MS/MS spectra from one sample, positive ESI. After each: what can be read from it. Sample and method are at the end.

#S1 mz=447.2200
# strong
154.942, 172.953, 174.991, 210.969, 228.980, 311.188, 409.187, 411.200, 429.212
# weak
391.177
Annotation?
Ion formula probably C26H28FN4O2+. This scan alone may not settle the call. Elutes at 345 s.

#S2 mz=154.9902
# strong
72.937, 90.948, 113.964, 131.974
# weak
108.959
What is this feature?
Reads as inorganic or metal-containing ion. Elutes at 345 s.

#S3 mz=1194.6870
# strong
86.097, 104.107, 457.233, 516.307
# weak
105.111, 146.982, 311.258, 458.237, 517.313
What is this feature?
Small ions: 104.107 C5H14NO+, 86.097 C5H12N+. Elutes at 350 s.

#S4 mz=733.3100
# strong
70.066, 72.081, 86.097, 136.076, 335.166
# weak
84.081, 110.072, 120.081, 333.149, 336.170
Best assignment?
Small ions: 136.076 C8H10NO+, 120.081 C8H10N+, 110.072 C5H8N3+, 86.097 C5H12N+, 84.081 C5H10N+, 72.081 C4H10N+, 70.066 C4H8N+. Elutes at 351 s.

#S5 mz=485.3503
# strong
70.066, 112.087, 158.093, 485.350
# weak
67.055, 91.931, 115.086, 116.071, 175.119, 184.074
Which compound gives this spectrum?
Tentatively the lipid FA 22:6 amide of arginine (C28H44N4O3, [M+H]+). Elutes at 352 s.
Peaks:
67.055 C5H7+
70.066 C4H8N+
112.087 C5H10N3+
115.086 C5H11N2O+
116.071 C5H10NO2+
158.093 C6H12N3O2+
175.119 C6H15N4O2+
184.074 C10H8N4+•
485.350 precursor

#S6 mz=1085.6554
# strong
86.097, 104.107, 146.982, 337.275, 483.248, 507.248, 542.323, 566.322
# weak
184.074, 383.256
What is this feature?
Tentatively the lipid LPC 19:3 (C27H50NO7P, [2M+Na]+). Another ion of the same compound would help confirm this. Elutes at 358 s.
Peaks:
86.097 C5H12N+
104.107 C5H14NO+
146.982 C2H5NaO4P+

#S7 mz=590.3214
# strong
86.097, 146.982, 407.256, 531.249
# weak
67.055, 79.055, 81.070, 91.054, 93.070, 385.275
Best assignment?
Tentatively the lipid LPC 22:6 (C30H50NO7P, [M+Na]+). Elutes at 359 s.
Peaks:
67.055 C5H7+
79.055 C6H7+
81.070 C6H9+
86.097 C5H12N+
91.054 C7H7+
93.070 C7H9+
146.982 C2H5NaO4P+
385.275 C25H37O3+
531.249 C27H41NaO7P+

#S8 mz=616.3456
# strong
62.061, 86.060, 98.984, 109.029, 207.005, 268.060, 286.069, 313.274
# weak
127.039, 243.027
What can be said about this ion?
Ion formula probably C27H55NO12P+. Elutes at 359 s.
Peaks:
62.061 C2H8NO+
86.060 C4H8NO+
98.984 H4O4P+
109.029 C6H5O2+
127.039 C6H7O3+
207.005 C6H8O6P+
243.027 C6H12O8P+
286.069 C8H17NO8P+
313.274 C19H37O3+

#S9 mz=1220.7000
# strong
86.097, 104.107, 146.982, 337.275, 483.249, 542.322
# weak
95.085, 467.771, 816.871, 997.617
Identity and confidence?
Small ions: 104.107 C5H14NO+, 95.085 C7H11+, 86.097 C5H12N+. Elutes at 359 s.

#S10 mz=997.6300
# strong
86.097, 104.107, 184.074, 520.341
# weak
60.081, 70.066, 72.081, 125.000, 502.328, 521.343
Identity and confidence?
Small ions: 104.107 C5H14NO+, 86.097 C5H12N+. Elutes at 360 s.

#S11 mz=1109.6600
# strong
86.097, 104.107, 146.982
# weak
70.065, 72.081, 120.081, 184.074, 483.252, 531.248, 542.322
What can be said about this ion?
Ion formula probably C56H100N2NaO14P2+. Elutes at 360 s.
Peaks:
70.065 C4H8N+
72.081 C4H10N+
86.097 C5H12N+
104.107 C5H14NO+
120.081 C8H10N+
146.982 C2H5NaO4P+

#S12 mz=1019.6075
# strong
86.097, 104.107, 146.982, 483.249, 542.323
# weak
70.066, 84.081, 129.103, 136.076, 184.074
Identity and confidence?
Small ions: 104.107 C5H14NO+, 86.097 C5H12N+, 70.066 C4H8N+. Elutes at 360 s.

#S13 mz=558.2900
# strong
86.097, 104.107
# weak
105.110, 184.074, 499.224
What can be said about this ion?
Small ions: 104.107 C5H14NO+, 86.097 C5H12N+. Elutes at 362 s.

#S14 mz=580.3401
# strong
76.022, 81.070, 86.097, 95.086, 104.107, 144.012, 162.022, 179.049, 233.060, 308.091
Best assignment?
[M+H]+ of C30H49N3O6S; a weak lead is CC(C)=CCCC(C)=CCCC(C)=CCCC(C)=CCSCC(NC(=O)CCC(N)C(=O)O)C(=O)NCC(=O)O or something close to it. Elutes at 366 s.
Peaks:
76.022 C2H6NS+
81.070 C6H9+
86.097 C5H12N+
95.086 C7H11+
104.107 C5H14NO+
144.012 C5H6NO2S+
162.022 C5H8NO3S+
308.091 C10H18N3O6S+
Possible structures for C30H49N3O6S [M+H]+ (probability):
CC(C)=CCCC(C)=CCCC(C)=CCCC(C)=CCSCC(NC(=O)CCC(N)C(=O)O)C(=O)NCC(=O)O (53%)
CC(C)=CCCC(C)=CCCC(C)=CCCC(C)=CCNC(CCC(=O)NC(CS)C(=O)NCC(=O)O)C(=O)O (8%)
something else (39%)

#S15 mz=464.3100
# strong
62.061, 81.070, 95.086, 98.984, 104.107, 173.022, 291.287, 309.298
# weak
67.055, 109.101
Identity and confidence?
Small ions: 109.101 C8H13+, 104.107 C5H14NO+, 95.086 C7H11+, 81.070 C6H9+, 67.055 C5H7+, 62.061 C2H8NO+. Elutes at 367 s.

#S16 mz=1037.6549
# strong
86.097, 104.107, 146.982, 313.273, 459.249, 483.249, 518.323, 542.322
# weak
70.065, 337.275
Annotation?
Tentatively the lipid LPC 17:1 or its isomer PC O-17:1 (C25H50NO7P, [2M+Na]+). Another ion of the same compound would help confirm this. Elutes at 367 s.
Peaks:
70.065 C4H8N+
86.097 C5H12N+
104.107 C5H14NO+
146.982 C2H5NaO4P+
313.273 C19H37O3+
518.323 C24H50NNaO7P+

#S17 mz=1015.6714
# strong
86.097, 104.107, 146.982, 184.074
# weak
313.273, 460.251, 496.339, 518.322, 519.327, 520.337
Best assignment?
Tentatively the lipid LPC 17:1 or its isomer PC O-17:1 (C25H50NO7P, [2M+H]+). Another ion of the same compound would help confirm this. Elutes at 367 s.
Peaks:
86.097 C5H12N+
104.107 C5H14NO+
184.074 C5H15NO4P+

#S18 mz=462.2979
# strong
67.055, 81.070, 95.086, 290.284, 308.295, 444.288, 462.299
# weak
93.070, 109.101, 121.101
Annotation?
Probably LPE O-18:3, C23H44NO6P, as [M+H]+. Elutes at 369 s.
Peaks:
67.055 C5H7+
81.070 C6H9+
93.070 C7H9+
95.086 C7H11+
109.101 C8H13+
121.101 C9H13+
290.284 C20H36N+
308.295 C20H38NO+
444.288 C23H43NO5P+
462.299 precursor

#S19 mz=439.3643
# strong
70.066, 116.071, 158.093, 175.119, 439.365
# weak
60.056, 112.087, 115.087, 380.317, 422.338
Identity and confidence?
Tentatively the lipid FA 18:1 amide of arginine (C24H46N4O3, [M+H]+). Elutes at 370 s.
Peaks:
70.066 C4H8N+
112.087 C5H10N3+
115.087 C5H11N2O+
116.071 C5H10NO2+
158.093 C6H12N3O2+
175.119 C6H15N4O2+
380.317 C23H42NO3+
422.338 C24H44N3O3+
439.365 precursor

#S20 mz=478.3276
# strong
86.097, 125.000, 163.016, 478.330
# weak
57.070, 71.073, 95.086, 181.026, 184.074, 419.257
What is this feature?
Probably LPC 16:0, C24H50NO7P, as [M+H-H2O]+. Elutes at 373 s.
Peaks:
57.070 C4H9+
86.097 C5H12N+
95.086 C7H11+
125.000 C2H6O4P+
163.016 C5H8O4P+
181.026 C5H10O5P+
184.074 C5H15NO4P+
419.257 C21H40O6P+
478.330 precursor

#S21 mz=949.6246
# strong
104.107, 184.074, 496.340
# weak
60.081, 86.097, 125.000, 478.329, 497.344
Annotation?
Small ions: 104.107 C5H14NO+, 86.097 C5H12N+. Elutes at 373 s.

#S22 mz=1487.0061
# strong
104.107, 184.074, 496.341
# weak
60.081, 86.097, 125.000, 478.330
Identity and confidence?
Small ions: 104.107 C5H14NO+, 86.097 C5H12N+. Elutes at 374 s.

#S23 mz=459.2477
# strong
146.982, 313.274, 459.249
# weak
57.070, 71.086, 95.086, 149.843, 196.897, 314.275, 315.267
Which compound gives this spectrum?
Ion formula probably C21H41NaO7P+. Elutes at 377 s.
Peaks:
57.070 C4H9+
71.086 C5H11+
95.086 C7H11+
146.982 C2H5NaO4P+
313.274 C19H37O3+
459.249 precursor
Possible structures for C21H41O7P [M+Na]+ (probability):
CCCCCCCCCCCCCCCC(=O)OCC(O)COP1(=O)OCCO1 (in silico) (12%)
something else (88%)

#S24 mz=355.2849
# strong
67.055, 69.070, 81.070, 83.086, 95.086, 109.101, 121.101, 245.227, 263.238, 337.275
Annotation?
Ion C21H39O4+, likely [M+H]+ of C21H38O4; structure open. Elutes at 380 s.
Peaks:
67.055 C5H7+
69.070 C5H9+
81.070 C6H9+
83.086 C6H11+
95.086 C7H11+
109.101 C8H13+
121.101 C9H13+
245.227 C18H29+
263.238 C18H31O+
337.275 C21H37O3+

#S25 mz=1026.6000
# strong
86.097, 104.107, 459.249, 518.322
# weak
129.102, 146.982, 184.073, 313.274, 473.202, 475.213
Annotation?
Small ions: 104.107 C5H14NO+, 86.097 C5H12N+. Elutes at 381 s.

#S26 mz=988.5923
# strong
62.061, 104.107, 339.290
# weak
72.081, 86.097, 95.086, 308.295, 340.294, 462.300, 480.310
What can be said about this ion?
Small ions: 104.107 C5H14NO+, 95.086 C7H11+, 86.097 C5H12N+, 72.081 C4H10N+, 62.061 C2H8NO+. Elutes at 381 s.

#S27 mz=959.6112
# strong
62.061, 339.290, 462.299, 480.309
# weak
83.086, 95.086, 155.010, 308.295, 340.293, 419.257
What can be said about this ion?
Ion formula probably C46H93N2O14P2+. Elutes at 381 s.
Peaks:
62.061 C2H8NO+
155.010 C3H8O5P+
308.295 C20H38NO+
339.290 C21H39O3+
462.299 C23H45NO6P+
480.309 C23H47NO7P+

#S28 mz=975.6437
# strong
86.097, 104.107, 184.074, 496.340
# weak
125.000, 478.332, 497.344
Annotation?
Small ions: 104.107 C5H14NO+, 86.097 C5H12N+. Elutes at 381 s.

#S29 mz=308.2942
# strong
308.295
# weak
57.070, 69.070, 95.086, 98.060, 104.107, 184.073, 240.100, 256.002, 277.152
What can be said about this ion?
Small ions: 104.107 C5H14NO+, 98.060 C5H8NO+, 95.086 C7H11+, 69.070 C5H9+, 57.070 C4H9+. Elutes at 382 s.

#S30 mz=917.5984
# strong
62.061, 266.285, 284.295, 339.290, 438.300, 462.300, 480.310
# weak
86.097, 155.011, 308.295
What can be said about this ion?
Small ions: 86.097 C5H12N+, 62.061 C2H8NO+. Elutes at 382 s.

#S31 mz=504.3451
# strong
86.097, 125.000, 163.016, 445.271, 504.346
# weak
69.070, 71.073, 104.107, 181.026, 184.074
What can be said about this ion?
Ion formula probably C26H51NO6P+. Elutes at 384 s.
Peaks:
69.070 C5H9+
86.097 C5H12N+
104.107 C5H14NO+
125.000 C2H6O4P+
163.016 C5H8O4P+
181.026 C5H10O5P+
184.074 C5H15NO4P+
445.271 C23H42O6P+
504.346 precursor

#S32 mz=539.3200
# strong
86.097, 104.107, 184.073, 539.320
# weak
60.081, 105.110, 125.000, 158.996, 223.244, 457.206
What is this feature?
Small ions: 104.107 C5H14NO+, 86.097 C5H12N+, 60.081 C3H10N+. Elutes at 388 s.

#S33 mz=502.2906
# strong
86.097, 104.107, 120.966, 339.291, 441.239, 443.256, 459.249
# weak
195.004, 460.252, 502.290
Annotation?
Ion C23H46NNaO7P+, likely [M+Na]+ of C23H46NO7P; structure open. This scan alone may not settle the call. Elutes at 389 s.
Peaks:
86.097 C5H12N+
104.107 C5H14NO+
195.004 C3H9NaO6P+
339.291 C21H39O3+
441.239 C21H39NaO6P+
443.256 C23H40O6P+
459.249 C21H41NaO7P+
502.290 precursor

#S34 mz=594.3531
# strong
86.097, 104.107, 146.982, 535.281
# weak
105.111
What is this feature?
Tentatively the lipid LPC 22:4 (C30H54NO7P, [M+Na]+). Elutes at 390 s.
Peaks:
86.097 C5H12N+
104.107 C5H14NO+
146.982 C2H5NaO4P+
535.281 C27H45NaO7P+

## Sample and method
Sample origin: Mus musculus
Mass spectrometer: Q Exactive
Method: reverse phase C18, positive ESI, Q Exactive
Extract: methanol-water (1:1)
Material: jejunum
Study: ABX 3D Mouse Plates 1-16
